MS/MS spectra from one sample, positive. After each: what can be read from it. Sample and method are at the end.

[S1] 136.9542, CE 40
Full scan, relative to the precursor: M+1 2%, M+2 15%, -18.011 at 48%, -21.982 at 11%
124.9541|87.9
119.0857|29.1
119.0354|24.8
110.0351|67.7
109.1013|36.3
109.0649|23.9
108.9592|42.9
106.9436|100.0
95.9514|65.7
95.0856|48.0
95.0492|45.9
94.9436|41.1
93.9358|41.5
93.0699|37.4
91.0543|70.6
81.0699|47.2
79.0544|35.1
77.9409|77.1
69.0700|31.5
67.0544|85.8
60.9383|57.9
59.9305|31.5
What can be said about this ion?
Likely inorganic or metal-containing ion. Estimated probability 0.80. Eluted at 6.3 min.

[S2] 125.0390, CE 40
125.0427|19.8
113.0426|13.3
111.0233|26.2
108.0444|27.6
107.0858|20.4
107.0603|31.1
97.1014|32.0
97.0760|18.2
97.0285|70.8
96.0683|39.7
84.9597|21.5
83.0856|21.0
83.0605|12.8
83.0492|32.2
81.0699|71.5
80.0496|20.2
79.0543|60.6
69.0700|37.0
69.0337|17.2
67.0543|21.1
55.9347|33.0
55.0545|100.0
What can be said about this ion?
No confident formula. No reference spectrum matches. The spectrum may be mixed. Eluted at 6.3 min.

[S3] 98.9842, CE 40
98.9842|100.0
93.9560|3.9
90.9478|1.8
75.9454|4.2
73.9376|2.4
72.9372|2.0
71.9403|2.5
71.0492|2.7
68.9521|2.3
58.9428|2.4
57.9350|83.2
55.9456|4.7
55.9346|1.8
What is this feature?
Likely inorganic or metal-containing ion. Estimated probability 0.80. The spectrum may be mixed. Eluted at 6.2 min.

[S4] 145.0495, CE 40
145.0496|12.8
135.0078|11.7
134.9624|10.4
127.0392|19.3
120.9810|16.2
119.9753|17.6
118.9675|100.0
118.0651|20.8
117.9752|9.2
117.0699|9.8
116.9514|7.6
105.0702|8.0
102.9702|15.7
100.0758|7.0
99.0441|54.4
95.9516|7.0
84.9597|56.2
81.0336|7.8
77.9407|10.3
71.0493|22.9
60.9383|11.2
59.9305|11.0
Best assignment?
The ion is C6H9O4+. Much of the strong signal is not assigned to this ion. The spectrum may be mixed. Eluted at 6.3 min.

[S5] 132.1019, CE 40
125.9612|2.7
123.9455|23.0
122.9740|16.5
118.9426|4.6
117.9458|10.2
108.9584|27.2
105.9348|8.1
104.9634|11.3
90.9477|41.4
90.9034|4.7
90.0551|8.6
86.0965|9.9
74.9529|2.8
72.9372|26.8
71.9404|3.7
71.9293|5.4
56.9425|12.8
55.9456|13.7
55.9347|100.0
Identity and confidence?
The ion is C6H14NO2+. Much of the strong signal is not assigned to this ion. The spectrum may be mixed. Eluted at 6.6 min.

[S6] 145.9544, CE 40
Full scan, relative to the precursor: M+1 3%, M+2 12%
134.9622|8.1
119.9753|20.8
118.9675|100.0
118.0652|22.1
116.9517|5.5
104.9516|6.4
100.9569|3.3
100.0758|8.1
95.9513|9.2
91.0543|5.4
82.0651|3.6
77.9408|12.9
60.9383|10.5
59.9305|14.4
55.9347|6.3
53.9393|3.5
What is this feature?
Likely inorganic or metal-containing ion. Estimated probability 0.80. Eluted at 6.3 min.

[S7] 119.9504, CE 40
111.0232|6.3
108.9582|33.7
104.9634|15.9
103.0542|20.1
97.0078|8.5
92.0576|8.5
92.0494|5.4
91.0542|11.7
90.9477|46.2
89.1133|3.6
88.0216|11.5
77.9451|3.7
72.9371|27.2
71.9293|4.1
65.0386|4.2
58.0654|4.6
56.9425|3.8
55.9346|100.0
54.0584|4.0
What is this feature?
Reads as iron adduct ion (FeCH4O3+). Estimated probability 0.97. The spectrum may be mixed. Eluted at 6.6 min.

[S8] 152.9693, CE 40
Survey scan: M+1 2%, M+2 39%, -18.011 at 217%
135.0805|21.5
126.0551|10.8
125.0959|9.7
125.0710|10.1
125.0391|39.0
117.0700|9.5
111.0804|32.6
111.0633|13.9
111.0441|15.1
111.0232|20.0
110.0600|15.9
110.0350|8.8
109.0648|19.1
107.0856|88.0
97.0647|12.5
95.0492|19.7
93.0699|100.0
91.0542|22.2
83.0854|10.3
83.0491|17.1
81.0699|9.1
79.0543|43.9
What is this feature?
No confident formula. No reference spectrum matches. Eluted at 6.2 min.

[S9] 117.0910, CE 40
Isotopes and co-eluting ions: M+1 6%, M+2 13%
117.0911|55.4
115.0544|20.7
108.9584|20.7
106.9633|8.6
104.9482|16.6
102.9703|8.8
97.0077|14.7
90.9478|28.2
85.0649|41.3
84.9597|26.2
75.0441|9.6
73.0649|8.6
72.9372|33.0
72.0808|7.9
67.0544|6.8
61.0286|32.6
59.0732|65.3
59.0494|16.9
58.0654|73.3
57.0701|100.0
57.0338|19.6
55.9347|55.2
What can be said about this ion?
Ion C6H13O2+, likely [M+H]+ of C6H12O2; structure open. Much of the strong signal is not assigned to this ion. Eluted at 6.5 min.

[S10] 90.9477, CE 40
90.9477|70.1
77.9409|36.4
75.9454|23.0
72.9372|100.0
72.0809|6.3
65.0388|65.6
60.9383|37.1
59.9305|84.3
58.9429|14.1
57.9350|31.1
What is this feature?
Likely inorganic or metal-containing ion. Estimated probability 0.80. The spectrum may be mixed. Eluted at 6.4 min.

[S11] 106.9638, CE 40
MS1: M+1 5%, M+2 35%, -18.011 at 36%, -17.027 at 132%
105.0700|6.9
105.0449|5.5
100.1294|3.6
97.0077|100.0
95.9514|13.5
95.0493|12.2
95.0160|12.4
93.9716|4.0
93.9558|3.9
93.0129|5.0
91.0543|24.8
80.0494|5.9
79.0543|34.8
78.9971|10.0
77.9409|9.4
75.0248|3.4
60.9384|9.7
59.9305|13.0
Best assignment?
No confident formula. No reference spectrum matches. Eluted at 6.2 min.

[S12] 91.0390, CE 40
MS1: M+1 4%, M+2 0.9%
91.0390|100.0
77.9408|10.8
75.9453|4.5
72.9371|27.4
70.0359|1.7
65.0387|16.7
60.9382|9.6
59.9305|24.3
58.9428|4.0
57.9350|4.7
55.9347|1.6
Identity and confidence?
Ion C3H7O3+, likely [M+H]+ of C3H6O3; structure open. Eluted at 6.2 min.

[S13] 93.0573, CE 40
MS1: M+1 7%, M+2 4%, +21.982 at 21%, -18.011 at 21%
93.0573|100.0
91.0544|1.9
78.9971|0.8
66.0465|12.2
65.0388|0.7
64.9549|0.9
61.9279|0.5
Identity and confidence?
Neutral losses: HCN to 66.0465. No confident formula. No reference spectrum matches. Eluted at 6.5 min.

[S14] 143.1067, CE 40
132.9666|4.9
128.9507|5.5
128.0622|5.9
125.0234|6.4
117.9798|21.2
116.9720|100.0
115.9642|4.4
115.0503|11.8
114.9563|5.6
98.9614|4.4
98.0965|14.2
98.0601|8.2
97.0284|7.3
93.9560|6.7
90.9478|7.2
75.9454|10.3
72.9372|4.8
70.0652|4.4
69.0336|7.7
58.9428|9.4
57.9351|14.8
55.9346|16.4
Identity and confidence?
Best ion formula, uncertain: C8H15O2+. Much of the strong signal is not assigned to this ion. The spectrum may be mixed. Eluted at 6.3 min.

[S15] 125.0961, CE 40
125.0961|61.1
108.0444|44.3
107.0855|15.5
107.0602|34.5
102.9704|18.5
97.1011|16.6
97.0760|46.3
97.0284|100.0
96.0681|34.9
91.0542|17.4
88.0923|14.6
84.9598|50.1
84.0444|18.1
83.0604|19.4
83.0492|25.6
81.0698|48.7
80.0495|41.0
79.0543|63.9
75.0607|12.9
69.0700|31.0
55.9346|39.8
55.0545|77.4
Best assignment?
The ion is C8H13O+. The spectrum may be mixed. Eluted at 6.3 min.

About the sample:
Species: Homo sapiens
Acquired on: Thermo Q Exactive HF-X Orbitrap
This injection: material: monocytes (cultured cells); method: reversed phase C18, positive mode; treatment: beta-glucan; chromatography: Reversed phase; ACQUITY UPLC BEH C18 (100 x 2.1mm,1.7um); sample source: Cultured cells
Title: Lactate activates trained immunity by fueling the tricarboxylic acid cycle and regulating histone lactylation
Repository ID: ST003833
